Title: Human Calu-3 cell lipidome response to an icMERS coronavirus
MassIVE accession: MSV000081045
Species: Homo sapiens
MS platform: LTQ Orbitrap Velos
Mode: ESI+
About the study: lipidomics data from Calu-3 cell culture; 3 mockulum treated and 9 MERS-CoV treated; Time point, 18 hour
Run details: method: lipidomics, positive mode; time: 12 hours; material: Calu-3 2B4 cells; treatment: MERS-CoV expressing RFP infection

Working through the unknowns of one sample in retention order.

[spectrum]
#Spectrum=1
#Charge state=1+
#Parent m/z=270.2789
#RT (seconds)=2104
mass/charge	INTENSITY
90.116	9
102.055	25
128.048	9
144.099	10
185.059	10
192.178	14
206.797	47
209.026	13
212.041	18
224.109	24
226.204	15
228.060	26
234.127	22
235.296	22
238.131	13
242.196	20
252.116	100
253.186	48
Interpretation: Ion formula probably C17H36NO+. This scan alone may not settle the call. Some main peaks are unassigned, so the spectrum may be mixed.

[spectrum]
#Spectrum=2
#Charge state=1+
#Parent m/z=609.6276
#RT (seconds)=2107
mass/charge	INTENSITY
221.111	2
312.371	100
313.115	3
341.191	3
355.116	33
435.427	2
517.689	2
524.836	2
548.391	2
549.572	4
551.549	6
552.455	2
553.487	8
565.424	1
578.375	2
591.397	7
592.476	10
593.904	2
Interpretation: Likely siloxane background ion. This scan alone may not settle the call. (p = 0.93)

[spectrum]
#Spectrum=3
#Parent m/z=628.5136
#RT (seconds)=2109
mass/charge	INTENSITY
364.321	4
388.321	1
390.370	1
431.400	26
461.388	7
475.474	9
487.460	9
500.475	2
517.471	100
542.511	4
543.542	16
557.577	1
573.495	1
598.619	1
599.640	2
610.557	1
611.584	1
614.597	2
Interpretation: Likely inorganic or metal-containing ion. This scan alone may not settle the call. (p = 0.78)
